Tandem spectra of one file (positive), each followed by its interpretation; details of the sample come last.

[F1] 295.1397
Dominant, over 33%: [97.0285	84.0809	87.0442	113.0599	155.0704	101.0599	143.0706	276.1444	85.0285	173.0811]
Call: Candidate ion formulas, none certain: C13H19N4O4+ (score 0.16, explains 87%). Fragments with one fitting formula: 173.0811 C8H13O4+, 143.0706 C7H11O3+, 113.0599 C6H9O2+, 101.0599 C5H9O2+, 87.0442 C4H7O2+, 85.0285 C4H5O2+, 84.0809 C5H10N+. tR 26 s.

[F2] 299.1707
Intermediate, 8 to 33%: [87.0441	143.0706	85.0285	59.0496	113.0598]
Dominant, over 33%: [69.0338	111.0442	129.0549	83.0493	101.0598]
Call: Ion formula probably C12H27O8+. (p = 0.78). tR 26 s.
Peak formulas, by exact mass: 59.0496: C3H7O+ | 69.0338: C4H5O+ | 83.0493: C5H7O+ | 85.0285: C4H5O2+ | 87.0441: C4H7O2+ | 101.0598: C5H9O2+ | 111.0442: C6H7O2+ | 113.0598: C6H9O2+ | 129.0549: C6H9O3+ | 143.0706: C7H11O3+

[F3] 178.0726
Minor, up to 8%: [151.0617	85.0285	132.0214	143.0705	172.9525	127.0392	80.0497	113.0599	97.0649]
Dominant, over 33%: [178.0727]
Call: Neutral losses: HCN to 151.0617. Fragments with one fitting formula: 151.0617 C6H7N4O+, 113.0599 C6H9O2+, 97.0649 C6H9O+, 85.0285 C4H5O2+. tR 26 s.

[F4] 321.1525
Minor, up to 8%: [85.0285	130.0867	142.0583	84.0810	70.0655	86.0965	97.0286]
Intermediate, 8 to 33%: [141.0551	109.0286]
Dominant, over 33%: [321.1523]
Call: Fragments with one fitting formula: 141.0551 C7H9O3+, 130.0867 C6H12NO2+, 109.0286 C6H5O2+, 97.0286 C5H5O2+, 86.0965 C5H12N+, 85.0285 C4H5O2+, 84.0810 C5H10N+, 70.0655 C4H8N+. tR 26 s.

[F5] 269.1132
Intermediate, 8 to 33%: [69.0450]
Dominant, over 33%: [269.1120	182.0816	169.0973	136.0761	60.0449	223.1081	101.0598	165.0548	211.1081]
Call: Likely Ser-Tyr, NC(CO)C(=O)NC(Cc1ccc(O)cc1)C(=O)O or a close isomer (C12H16N2O5, [M+H]+). Class: Carboxylic acids and derivatives. (p = 0.75). tR 27 s.
Chance of each structure for C12H16N2O5 [M+H]+: Ser-Tyr, NC(CO)C(=O)NC(Cc1ccc(O)cc1)C(=O)O, p=0.75 | none of these, p=0.25
Peak formulas, by exact mass: 60.0449: C2H6NO+ | 69.0450: C3H5N2+ | 101.0598: C5H9O2+ | 136.0761: C8H10NO+ | 165.0548: C9H9O3+ | 169.0973: C8H13N2O2+ | 182.0816: C9H12NO3+ (loss of C3H5NO2) | 211.1081: C10H15N2O3+ (loss of C2H2O2) | 223.1081: C11H15N2O3+ (loss of CH2O2) | 269.1120: C12H17N2O5+ (precursor)

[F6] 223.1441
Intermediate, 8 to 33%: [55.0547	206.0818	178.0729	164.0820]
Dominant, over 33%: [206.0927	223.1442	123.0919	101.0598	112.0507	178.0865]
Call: Ion formula C12H19N2O2+; adduct and structure open. (p = 0.96). tR 27 s.
Peak formulas, by exact mass: 55.0547: C4H7+ | 101.0598: C5H9O2+ | 123.0919: C7H11N2+ | 178.0865: C10H12NO2+ (loss of C2H7N) | 223.1442: C12H19N2O2+ (precursor)

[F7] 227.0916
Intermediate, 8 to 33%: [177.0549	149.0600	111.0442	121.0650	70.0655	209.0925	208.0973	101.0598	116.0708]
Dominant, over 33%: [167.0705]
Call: Neutral losses: C2H4O2 to 167.0705. Fragments with one fitting formula: 121.0650 C8H9O+, 116.0708 C5H10NO2+, 111.0442 C6H7O2+, 101.0598 C5H9O2+, 70.0655 C4H8N+. tR 27 s.

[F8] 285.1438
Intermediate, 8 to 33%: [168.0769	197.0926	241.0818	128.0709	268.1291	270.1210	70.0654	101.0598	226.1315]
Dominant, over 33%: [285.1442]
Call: Ion formula probably C13H21N2O5+. This scan alone may not settle the call. (p = 0.79). tR 28 s.
Peak formulas, by exact mass: 70.0654: C4H8N+ | 101.0598: C5H9O2+ | 128.0709: C6H10NO2+ | 197.0926: C9H13N2O3+ (loss of C4H8O2) | 226.1315: C11H18N2O3+• | 241.0818: C10H13N2O5+ (loss of C3H8) | 270.1210: C12H18N2O5+• | 285.1442: C13H21N2O5+ (precursor)

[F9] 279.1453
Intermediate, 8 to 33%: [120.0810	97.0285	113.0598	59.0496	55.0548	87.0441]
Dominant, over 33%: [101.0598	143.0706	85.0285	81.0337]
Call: Candidate ion formulas, none certain: C13H19N4O3+ (score 0.59, explains 93%). The first would be C13H18N4O3 as [M+H]+. If C13H19N4O3+: fragment formulas: 143.0706 C7H11O3+, 120.0810 C8H10N+, 113.0598 C6H9O2+, 101.0598 C5H9O2+, 97.0285 C5H5O2+, 87.0441 C4H7O2+, 85.0285 C4H5O2+, 81.0337 C5H5O+, 59.0496 C3H7O+, 55.0548 C4H7+. tR 29 s.

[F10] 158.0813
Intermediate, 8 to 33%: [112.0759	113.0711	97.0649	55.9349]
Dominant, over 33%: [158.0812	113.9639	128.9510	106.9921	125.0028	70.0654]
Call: Ion formula C7H12NO3+; adduct and structure open. This scan alone may not settle the call. Some main peaks are unassigned, so the spectrum may be mixed. tR 29 s.

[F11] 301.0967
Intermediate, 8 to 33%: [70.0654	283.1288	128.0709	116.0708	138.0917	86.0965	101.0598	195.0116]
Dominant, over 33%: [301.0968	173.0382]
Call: Fragments with one fitting formula: 138.0917 C8H12NO+, 128.0709 C6H10NO2+, 116.0708 C5H10NO2+, 101.0598 C5H9O2+, 86.0965 C5H12N+, 70.0654 C4H8N+. tR 31 s.

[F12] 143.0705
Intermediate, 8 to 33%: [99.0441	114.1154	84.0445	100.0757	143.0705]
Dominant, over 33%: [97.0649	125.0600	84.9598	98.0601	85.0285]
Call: Neutral losses: H2O to 125.0600, CH2O2 to 97.0649. Fragments with one fitting formula: 125.0600 C7H9O2+, 99.0441 C5H7O2+, 98.0601 C5H8NO+, 97.0649 C6H9O+, 85.0285 C4H5O2+, 84.0445 C4H6NO+. tR 31 s.

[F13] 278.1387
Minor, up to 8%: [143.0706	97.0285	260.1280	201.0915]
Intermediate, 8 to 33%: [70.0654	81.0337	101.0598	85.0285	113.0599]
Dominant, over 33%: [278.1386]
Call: Ion formula C15H20NO4+; adduct and structure open. This scan alone may not settle the call. (p = 0.91). tR 32 s.
Peak formulas, by exact mass: 70.0654: C4H8N+ | 81.0337: C5H5O+ | 85.0285: C4H5O2+ | 97.0285: C5H5O2+ | 101.0598: C5H9O2+ | 113.0599: C6H9O2+ | 143.0706: C7H11O3+ | 201.0915: C13H13O2+ (loss of C2H7NO2) | 260.1280: C15H18NO3+ (loss of H2O) | 278.1386: C15H20NO4+ (precursor)

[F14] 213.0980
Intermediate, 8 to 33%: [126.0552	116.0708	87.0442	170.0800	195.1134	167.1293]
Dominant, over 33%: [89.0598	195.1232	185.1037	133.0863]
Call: Tentatively CN(C=O)c1c(N)n(C)c(=O)n(C)c1=O (C8H12N4O3, [M+H]+). Class: Diazines. This scan alone may not settle the call. (p = 0.57). tR 32 s.
Chance of each structure for C8H12N4O3 [M+H]+: CN(C=O)c1c(N)n(C)c(=O)n(C)c1=O, p=0.57 | none of these, p=0.43
Peak formulas, by exact mass: 87.0442: C4H7O2+ | 89.0598: C4H9O2+ | 116.0708: C5H10NO2+ (loss of C3H3N3O) | 126.0552: C6H8NO2+ (loss of C2H5N3O) | 170.0800: C6H10N4O2+• | 185.1037: C7H13N4O2+ (loss of CO)

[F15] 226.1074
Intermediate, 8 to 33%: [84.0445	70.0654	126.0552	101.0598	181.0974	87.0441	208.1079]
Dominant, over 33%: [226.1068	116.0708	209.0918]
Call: Ion C11H16NO4+, likely [M+H]+ of C11H15NO4; structure open. (p = 0.74). tR 33 s.
Peak formulas, by exact mass: 70.0654: C4H8N+ | 84.0445: C4H6NO+ | 87.0441: C4H7O2+ | 101.0598: C5H9O2+ | 116.0708: C5H10NO2+ | 126.0552: C6H8NO2+ | 226.1068: C11H16NO4+ (precursor)

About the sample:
Organism: Homo sapiens
Mass spectrometer: Q Exactive
Study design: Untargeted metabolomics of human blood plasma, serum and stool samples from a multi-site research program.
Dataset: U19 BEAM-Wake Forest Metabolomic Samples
